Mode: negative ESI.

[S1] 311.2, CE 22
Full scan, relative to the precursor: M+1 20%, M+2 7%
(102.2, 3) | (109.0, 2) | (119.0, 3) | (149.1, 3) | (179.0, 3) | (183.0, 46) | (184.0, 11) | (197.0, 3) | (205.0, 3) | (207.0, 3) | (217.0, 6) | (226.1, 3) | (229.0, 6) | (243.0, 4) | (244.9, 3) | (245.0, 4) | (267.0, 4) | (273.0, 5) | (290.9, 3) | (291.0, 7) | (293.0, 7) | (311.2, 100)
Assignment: Ion formula probably C20H23O3-. This scan alone may not settle the call. It comes off at 1003 s.

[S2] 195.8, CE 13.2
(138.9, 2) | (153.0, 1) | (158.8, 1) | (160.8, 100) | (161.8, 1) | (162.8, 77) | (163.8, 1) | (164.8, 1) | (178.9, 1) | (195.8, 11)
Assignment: Likely inorganic or metal-containing ion. This scan alone may not settle the call. It comes off at 1172 s.

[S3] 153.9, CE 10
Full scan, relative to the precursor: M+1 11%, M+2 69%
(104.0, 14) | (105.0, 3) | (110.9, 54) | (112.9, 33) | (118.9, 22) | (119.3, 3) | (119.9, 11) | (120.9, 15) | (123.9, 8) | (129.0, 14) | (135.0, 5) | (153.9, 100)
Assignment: Likely inorganic or metal-containing ion. This scan alone may not settle the call. It comes off at 1012 s.

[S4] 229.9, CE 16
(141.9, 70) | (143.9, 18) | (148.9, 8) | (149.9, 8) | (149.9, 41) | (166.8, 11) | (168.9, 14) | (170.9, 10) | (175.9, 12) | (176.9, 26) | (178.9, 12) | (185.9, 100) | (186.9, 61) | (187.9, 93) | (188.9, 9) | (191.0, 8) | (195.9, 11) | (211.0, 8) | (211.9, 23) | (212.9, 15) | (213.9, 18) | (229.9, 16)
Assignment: Likely inorganic or metal-containing ion. This scan alone may not settle the call. It comes off at 1018 s.

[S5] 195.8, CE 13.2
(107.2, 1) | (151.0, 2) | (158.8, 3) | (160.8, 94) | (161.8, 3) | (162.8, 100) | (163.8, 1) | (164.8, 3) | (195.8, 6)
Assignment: Likely inorganic or metal-containing ion. This scan alone may not settle the call. It comes off at 1077 s.

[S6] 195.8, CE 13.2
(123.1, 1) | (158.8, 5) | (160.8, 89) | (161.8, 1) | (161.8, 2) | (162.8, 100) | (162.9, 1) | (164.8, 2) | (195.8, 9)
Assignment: Likely inorganic or metal-containing ion. This scan alone may not settle the call. It comes off at 1195 s.

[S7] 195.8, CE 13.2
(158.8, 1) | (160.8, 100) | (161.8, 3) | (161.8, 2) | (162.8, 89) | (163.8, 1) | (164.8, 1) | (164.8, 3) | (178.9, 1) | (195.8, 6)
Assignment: Likely inorganic or metal-containing ion. This scan alone may not settle the call. It comes off at 1233 s.

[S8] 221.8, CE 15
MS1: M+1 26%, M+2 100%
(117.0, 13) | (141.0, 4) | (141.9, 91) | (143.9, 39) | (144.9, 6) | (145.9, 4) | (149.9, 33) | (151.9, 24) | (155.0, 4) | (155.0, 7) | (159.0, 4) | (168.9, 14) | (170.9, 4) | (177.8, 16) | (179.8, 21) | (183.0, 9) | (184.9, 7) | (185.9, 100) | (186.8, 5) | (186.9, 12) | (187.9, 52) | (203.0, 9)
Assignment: Likely inorganic or metal-containing ion. This scan alone may not settle the call. It comes off at 1002 s.

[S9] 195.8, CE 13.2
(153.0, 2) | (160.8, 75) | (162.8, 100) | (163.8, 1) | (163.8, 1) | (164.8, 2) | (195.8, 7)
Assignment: Likely inorganic or metal-containing ion. This scan alone may not settle the call. It comes off at 1101 s.

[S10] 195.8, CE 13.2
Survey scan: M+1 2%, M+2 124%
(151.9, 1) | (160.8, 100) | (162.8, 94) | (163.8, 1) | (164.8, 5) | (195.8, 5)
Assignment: Likely inorganic or metal-containing ion. This scan alone may not settle the call. It comes off at 1136 s.

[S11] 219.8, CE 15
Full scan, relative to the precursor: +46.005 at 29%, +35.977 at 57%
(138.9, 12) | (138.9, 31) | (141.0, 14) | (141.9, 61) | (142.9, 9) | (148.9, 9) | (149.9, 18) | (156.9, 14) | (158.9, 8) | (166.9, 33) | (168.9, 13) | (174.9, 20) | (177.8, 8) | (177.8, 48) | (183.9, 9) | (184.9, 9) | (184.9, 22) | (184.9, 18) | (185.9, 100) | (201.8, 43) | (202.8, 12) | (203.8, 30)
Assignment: Likely inorganic or metal-containing ion. This scan alone may not settle the call. It comes off at 1046 s.

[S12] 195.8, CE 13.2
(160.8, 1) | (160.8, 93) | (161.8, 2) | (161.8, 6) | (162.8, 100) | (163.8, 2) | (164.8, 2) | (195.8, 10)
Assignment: Likely inorganic or metal-containing ion. This scan alone may not settle the call. It comes off at 1373 s.

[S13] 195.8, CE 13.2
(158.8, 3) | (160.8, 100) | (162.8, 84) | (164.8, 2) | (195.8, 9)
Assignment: Likely inorganic or metal-containing ion. This scan alone may not settle the call. It comes off at 1302 s.

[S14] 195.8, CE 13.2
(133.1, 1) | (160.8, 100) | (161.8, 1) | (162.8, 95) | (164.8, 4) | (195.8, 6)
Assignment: Likely inorganic or metal-containing ion. This scan alone may not settle the call. It comes off at 1267 s.

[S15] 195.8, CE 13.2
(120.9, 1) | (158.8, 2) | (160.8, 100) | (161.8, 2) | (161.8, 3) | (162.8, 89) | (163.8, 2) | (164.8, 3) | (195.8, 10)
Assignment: Likely inorganic or metal-containing ion. This scan alone may not settle the call. It comes off at 1338 s.

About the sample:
Sample origin: Homo sapiens
Instrument: Agilent 6550 QTOF
Preparation in this study: Chloroform-methanol (2:1) extraction split into aqueous and organic fractions, reconstituted in methanol-water with reserpine internal standard; HILIC and RPLC on Agilent 6550 Q-TOF, positive and negative ionization.
Run details: method: RPLC negative mode; material: follicular fluid; sample source: Follicular fluid; fertility status: Control
Data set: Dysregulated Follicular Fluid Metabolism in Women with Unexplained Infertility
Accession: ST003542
